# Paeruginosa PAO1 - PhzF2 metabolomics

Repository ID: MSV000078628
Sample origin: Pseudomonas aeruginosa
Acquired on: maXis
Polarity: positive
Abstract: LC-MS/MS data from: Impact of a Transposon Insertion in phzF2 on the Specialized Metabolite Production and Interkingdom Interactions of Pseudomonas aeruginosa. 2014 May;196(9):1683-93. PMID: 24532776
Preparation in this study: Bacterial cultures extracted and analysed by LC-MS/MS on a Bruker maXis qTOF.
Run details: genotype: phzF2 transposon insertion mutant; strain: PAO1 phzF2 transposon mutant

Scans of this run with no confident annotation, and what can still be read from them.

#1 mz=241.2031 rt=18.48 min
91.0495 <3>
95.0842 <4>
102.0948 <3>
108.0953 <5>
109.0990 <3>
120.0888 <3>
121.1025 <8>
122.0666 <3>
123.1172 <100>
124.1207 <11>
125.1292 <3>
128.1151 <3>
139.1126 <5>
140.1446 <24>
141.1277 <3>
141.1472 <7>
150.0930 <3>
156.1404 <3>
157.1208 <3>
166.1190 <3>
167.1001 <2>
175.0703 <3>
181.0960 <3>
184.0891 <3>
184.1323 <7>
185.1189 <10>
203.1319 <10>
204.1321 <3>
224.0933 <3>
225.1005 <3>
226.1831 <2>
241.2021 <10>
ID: By mass alone: 140.1446 C9H18N+. Candidate ion formulas, none certain: C12H25N4O+ (48% of fragment height). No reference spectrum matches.

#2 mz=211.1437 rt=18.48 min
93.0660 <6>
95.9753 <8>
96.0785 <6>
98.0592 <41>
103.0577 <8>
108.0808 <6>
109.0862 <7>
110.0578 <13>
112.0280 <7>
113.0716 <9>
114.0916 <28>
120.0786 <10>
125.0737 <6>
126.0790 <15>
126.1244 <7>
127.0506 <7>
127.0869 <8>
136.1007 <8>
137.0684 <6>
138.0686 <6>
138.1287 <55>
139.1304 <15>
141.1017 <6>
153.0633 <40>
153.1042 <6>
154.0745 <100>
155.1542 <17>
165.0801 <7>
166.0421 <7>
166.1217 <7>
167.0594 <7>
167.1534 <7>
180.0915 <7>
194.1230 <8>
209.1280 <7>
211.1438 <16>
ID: [M+H]+ of C11H18N2O2; a weak lead is Cyclo(proline-leucine), CC(C)CC1NC(=O)C2CCCN2C1=O or something close to it. Class: Carboxylic acids and derivatives. A better scan would help confirm this. Estimated probability 0.55.
Peaks: 93.0660: C2H9N2O2+; 98.0592: C5H8NO+; 108.0808: C7H10N+; 113.0716: C5H9N2O+; 114.0916: C6H12NO+; 127.0506: C5H7N2O2+; 127.0869: C6H11N2O+; 138.1287: C9H16N+; 141.1017: C7H13N2O+; 155.1542: C9H19N2+; 166.1217: C10H16NO+; 167.1534: C10H19N2+; 211.1438: C11H19N2O2+ (precursor)
Structure candidates for C11H18N2O2 [M+H]+, most likely first: Cyclo(proline-leucine), CC(C)CC1NC(=O)C2CCCN2C1=O (0.29); none of these (0.71)

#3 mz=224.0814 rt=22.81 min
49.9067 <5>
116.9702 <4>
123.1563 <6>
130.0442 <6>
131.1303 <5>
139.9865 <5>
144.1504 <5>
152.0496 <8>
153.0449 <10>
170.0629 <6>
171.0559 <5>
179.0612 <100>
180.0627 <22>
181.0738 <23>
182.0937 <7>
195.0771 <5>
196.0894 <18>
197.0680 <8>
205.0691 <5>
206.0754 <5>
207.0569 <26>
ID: Losses from the precursor: HNCO to 181.0738. Candidate ion formulas, none certain: C13H10N3O+ (36% of fragment height). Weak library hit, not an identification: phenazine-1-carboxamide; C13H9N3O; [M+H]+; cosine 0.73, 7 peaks.

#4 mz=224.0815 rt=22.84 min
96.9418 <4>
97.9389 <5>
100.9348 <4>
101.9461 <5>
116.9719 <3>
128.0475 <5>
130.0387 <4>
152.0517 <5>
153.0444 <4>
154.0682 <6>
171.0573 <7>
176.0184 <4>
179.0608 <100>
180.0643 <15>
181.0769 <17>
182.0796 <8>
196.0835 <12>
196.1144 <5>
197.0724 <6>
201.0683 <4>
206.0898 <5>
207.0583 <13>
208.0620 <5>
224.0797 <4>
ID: Candidate ion formulas, none certain: C13H10N3O+ (36% of fragment height). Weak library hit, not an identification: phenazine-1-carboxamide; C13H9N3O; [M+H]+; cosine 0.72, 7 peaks.

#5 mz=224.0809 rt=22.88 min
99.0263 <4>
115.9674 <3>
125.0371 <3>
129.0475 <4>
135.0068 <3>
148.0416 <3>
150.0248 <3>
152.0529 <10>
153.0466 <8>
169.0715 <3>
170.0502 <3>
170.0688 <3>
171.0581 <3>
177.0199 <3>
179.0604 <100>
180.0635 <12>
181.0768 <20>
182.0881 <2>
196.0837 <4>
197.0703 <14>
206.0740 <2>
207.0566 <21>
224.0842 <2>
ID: Losses from the precursor: HCN to 197.0703. No confident formula. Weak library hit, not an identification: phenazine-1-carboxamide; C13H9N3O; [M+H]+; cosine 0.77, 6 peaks.

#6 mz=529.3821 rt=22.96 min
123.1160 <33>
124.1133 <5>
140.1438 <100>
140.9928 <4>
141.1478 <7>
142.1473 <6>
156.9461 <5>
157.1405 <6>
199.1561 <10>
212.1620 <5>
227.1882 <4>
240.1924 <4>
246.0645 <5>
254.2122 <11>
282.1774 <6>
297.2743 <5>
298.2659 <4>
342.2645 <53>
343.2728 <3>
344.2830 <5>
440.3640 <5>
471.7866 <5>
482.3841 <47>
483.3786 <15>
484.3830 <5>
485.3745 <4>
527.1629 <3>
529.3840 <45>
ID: By mass alone: 140.1438 C9H18N+, 124.1133 C8H14N+. No confident formula. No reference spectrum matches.

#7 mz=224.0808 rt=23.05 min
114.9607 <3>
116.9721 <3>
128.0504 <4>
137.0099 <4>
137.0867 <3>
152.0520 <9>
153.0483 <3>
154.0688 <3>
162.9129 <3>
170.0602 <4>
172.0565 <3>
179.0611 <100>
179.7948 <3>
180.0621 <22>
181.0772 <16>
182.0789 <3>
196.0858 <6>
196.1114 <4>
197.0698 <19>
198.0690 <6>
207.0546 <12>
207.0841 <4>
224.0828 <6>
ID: Losses from the precursor: NH3 to 207.0546, HCN to 197.0698. No confident formula. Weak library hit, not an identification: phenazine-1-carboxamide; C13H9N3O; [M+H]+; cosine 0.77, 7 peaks.

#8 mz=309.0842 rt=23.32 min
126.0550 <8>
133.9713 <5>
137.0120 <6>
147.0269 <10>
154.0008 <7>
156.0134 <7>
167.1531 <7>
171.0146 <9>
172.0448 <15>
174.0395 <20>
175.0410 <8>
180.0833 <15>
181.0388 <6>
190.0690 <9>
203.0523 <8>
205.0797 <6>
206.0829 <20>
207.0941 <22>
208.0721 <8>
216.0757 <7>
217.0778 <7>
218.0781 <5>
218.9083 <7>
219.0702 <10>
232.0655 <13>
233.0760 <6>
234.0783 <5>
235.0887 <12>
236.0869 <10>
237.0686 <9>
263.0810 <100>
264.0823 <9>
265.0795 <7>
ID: Candidate ion formulas, none certain: C15H12F3N2O2+ (88% of fragment height). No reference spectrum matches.

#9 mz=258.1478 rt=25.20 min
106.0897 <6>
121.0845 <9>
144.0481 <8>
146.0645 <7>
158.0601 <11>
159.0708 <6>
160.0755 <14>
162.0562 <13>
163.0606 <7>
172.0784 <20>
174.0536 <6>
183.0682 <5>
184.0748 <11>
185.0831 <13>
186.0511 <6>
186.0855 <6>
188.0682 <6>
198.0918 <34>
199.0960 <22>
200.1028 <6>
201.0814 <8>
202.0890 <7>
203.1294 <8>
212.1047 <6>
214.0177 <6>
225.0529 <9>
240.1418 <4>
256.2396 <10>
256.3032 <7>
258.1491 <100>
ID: Losses from the precursor: C2H6O to 212.1047. By mass alone: 121.0845 C5H13O3+. No confident formula. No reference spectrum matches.

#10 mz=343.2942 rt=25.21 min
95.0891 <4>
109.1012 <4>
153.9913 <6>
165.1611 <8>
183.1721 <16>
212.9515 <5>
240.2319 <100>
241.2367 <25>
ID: Tentative composition C19H39N2O3+. A better scan would help confirm this. Estimated probability 0.70.
Peaks: 109.1012: C8H13+; 240.2319: C15H30NO+

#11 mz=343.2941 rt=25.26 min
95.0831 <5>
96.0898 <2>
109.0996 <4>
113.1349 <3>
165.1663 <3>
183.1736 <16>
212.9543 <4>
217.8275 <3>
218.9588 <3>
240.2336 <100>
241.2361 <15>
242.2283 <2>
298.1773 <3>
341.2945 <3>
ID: Tentative composition C19H39N2O3+. A better scan would help confirm this. Estimated probability 0.66.
Peaks: 183.1736: C12H23O+; 240.2336: C15H30NO+

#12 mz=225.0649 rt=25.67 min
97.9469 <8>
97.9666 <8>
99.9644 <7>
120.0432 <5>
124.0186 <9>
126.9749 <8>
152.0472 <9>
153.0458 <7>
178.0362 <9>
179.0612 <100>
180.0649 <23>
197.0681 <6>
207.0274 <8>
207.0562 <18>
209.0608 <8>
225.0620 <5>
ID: No confident formula. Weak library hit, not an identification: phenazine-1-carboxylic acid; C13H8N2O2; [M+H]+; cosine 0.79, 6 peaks.

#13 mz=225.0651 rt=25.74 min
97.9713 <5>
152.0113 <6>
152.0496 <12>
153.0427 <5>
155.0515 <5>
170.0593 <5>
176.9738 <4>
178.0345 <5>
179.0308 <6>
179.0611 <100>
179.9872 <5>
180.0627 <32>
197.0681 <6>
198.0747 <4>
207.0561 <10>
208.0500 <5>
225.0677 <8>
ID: Likely phenazine-1-carboxylic acid, O=C(O)c1cccc2nc3ccccc3nc12 (C13H8N2O2, [M+H]+). A better scan would help confirm this. Estimated probability 0.79.
Peaks: 152.0496: C11H6N+; 170.0593: C11H8NO+; 179.0611: C12H7N2+; 207.0561: C13H7N2O+; 225.0677: C13H9N2O2+ (precursor)
Structure candidates for C13H8N2O2 [M+H]+, most likely first: phenazine-1-carboxylic acid, O=C(O)c1cccc2nc3ccccc3nc12 (0.79); none of these (0.21)

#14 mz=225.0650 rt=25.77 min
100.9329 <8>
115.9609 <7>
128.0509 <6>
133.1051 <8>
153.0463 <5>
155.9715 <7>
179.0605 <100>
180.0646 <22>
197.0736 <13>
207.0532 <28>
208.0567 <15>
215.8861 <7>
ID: Likely phenazine-1-carboxylic acid, O=C(O)c1cccc2nc3ccccc3nc12 (C13H8N2O2, [M+H]+). Class: Diazanaphthalenes. A better scan would help confirm this. Estimated probability 0.86.
Peaks: 128.0509: C9H6N+; 179.0605: C12H7N2+
Structure candidates for C13H8N2O2 [M+H]+, most likely first: phenazine-1-carboxylic acid, O=C(O)c1cccc2nc3ccccc3nc12 (0.86); none of these (0.14)

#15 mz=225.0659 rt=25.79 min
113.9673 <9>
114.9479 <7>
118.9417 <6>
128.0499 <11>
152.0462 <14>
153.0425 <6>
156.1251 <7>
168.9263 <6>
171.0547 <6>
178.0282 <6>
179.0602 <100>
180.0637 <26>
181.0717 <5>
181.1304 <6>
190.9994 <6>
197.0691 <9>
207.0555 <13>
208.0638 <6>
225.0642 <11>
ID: Likely phenazine-1-carboxylic acid, O=C(O)c1cccc2nc3ccccc3nc12 (C13H8N2O2, [M+H]+). Class: Diazanaphthalenes. A better scan would help confirm this. Estimated probability 0.84.
Peaks: 128.0499: C9H6N+; 171.0547: C10H7N2O+; 179.0602: C12H7N2+; 197.0691: C12H9N2O+; 207.0555: C13H7N2O+; 225.0642: C13H9N2O2+ (precursor)
Structure candidates for C13H8N2O2 [M+H]+, most likely first: phenazine-1-carboxylic acid, O=C(O)c1cccc2nc3ccccc3nc12 (0.84); none of these (0.16)
